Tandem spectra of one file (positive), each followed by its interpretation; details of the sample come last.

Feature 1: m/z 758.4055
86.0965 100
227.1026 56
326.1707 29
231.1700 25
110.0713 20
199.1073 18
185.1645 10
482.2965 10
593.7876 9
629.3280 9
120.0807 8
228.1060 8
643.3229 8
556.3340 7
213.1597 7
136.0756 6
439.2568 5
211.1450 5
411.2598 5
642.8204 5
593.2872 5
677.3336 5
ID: By mass alone: 136.0756 C8H10NO+, 120.0807 C8H10N+, 110.0713 C5H8N3+, 86.0965 C5H12N+. Possible markers: 110.0713 (histidine immonium), 86.0965 (leucine or isoleucine immonium). No formula scored well. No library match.

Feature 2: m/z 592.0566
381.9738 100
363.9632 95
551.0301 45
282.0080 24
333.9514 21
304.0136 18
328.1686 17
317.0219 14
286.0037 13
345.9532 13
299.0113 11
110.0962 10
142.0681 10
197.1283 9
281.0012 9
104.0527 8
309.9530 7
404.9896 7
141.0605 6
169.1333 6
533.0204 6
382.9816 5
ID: By mass alone: 169.1333 C9H17N2O+, 110.0962 C7H12N+. No formula scored well. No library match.

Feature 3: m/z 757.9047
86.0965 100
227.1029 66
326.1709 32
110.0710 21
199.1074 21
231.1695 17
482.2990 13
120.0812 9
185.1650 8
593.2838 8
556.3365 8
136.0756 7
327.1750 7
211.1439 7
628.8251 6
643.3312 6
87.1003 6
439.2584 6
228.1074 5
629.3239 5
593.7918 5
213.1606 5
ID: By mass alone: 136.0756 C8H10NO+, 120.0812 C8H10N+, 110.0710 C5H8N3+, 86.0965 C5H12N+. Possible markers: 110.0710 (histidine immonium), 86.0965 (leucine or isoleucine immonium). No formula scored well. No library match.

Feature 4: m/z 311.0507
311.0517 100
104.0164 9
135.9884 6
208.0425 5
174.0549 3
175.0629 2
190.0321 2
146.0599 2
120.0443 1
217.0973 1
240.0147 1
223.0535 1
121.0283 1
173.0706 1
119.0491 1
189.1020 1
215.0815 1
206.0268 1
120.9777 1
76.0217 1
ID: Formula candidates: C13H15N2O3S2+ (100% of fragment height). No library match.

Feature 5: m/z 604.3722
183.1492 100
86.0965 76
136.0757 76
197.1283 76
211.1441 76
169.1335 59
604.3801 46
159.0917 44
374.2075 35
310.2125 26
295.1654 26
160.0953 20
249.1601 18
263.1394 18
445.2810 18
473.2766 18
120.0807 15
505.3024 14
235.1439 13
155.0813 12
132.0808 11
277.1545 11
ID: By mass alone: 169.1335 C9H17N2O+, 159.0917 C10H11N2+, 155.0813 C7H11N2O2+, 136.0757 C8H10NO+, 132.0808 C9H10N+, 120.0807 C8H10N+, 86.0965 C5H12N+. Possible markers: 159.0917 (tryptophan immonium), 136.0757 (tyrosine immonium), 120.0807 (phenylalanine immonium). No formula scored well. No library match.

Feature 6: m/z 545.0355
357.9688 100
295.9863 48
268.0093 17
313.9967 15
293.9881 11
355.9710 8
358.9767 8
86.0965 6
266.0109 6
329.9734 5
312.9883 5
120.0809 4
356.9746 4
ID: Reads as inorganic or metal-containing ion. Confidence 0.80.

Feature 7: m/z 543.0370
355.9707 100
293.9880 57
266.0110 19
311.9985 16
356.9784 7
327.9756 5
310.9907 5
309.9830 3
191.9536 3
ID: Reads as inorganic or metal-containing ion. Confidence 0.80.

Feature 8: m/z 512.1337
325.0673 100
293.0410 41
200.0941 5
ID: Formula candidates: C21H26N3O10S+ (100% of fragment height). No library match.

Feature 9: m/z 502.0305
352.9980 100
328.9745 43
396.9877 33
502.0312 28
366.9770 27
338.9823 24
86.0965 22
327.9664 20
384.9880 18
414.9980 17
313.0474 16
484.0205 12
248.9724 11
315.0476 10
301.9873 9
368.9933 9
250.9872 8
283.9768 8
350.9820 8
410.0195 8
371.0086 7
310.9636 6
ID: Mass differences fit H2O to 484.0205. By mass alone: 86.0965 C5H12N+. Possible markers: 86.0965 (leucine or isoleucine immonium). No formula scored well. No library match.

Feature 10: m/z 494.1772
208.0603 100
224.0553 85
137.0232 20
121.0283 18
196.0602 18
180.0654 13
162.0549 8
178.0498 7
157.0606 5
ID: Formula candidates: C22H28N3O10+ (100% of fragment height). If right, neutral C22H27N3O10, [M+H]+. If C22H28N3O10+: assigned ions: 224.0553 C10H10NO5+, 208.0603 C10H10NO4+, 196.0602 C9H10NO4+, 180.0654 C9H10NO3+, 178.0498 C9H8NO3+, 162.0549 C9H8NO2+, 157.0606 C6H9N2O3+, 137.0232 C7H5O3+, 121.0283 C7H5O2+. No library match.

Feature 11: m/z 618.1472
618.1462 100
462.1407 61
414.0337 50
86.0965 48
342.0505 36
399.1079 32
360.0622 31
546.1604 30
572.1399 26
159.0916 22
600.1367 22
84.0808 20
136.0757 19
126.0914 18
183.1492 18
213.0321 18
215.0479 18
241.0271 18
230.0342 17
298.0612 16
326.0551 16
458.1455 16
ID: Mass differences fit H2O to 600.1367, CH2O2 to 572.1399. By mass alone: 159.0916 C10H11N2+, 136.0757 C8H10NO+, 126.0914 C7H12NO+, 86.0965 C5H12N+, 84.0808 C5H10N+. Possible markers: 159.0916 (tryptophan immonium), 136.0757 (tyrosine immonium), 86.0965 (leucine or isoleucine immonium). Formula candidates: C20H34N3O15P2+ (100% of fragment height). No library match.

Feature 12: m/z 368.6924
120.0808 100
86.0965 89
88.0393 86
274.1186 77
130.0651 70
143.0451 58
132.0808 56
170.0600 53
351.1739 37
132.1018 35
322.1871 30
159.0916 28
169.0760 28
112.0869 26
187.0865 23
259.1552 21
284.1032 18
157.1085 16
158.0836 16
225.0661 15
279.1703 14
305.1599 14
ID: By mass alone: 159.0916 C10H11N2+, 157.1085 C6H13N4O+, 143.0451 C5H7N2O3+, 132.1018 C6H14NO2+, 132.0808 C9H10N+, 130.0651 C9H8N+, 120.0808 C8H10N+, 112.0869 C5H10N3+, 88.0393 C3H6NO2+, 86.0965 C5H12N+. Possible markers: 159.0916 (tryptophan immonium), 130.0651 (indole methylene), 120.0808 (phenylalanine immonium). No formula scored well. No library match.

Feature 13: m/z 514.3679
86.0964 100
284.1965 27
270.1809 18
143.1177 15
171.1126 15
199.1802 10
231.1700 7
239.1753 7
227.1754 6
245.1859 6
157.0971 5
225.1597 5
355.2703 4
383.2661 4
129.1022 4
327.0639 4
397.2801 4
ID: By mass alone: 171.1126 C8H15N2O2+, 157.0971 C7H13N2O2+, 143.1177 C7H15N2O+, 86.0964 C5H12N+. Possible markers: 86.0964 (leucine or isoleucine immonium). Formula candidates: C27H52N3O4S+ (91% of fragment height). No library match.

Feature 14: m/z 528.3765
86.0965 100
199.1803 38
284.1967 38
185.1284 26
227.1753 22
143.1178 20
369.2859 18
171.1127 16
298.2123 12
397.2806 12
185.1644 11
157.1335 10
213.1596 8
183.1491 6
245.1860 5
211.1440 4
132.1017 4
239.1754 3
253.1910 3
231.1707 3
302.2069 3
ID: Tentatively CC(C)CC(N)C(=O)NC(C(=O)NC(C)C(=O)NC(CC(C)C)C(=O)NC(CC(C)C)C(=O)O)C(C)C or a related isomer (C26H49N5O6, [M+H]+). Confidence 0.51.
Peak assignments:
  86.0965: C5H12N+
  143.1178: C7H15N2O+
  157.1335: C8H17N2O+
  171.1127: C8H15N2O2+
  183.1491: C10H19N2O+
  185.1284: C9H17N2O2+
  185.1644: C10H21N2O+
  199.1803: C11H23N2O+
  211.1440: C11H19N2O2+
  213.1596: C11H21N2O2+
  227.1753: C12H23N2O2+
  245.1860: C12H25N2O3+
  284.1967: C14H26N3O3+
  298.2123: C15H28N3O3+
  369.2859: C19H37N4O3+ loss of C7H13NO3
  397.2806: C20H37N4O4+ loss of C6H13NO2

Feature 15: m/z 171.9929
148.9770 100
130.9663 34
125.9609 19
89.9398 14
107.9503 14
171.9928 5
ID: Reads as inorganic or metal-containing ion. Confidence 0.80.
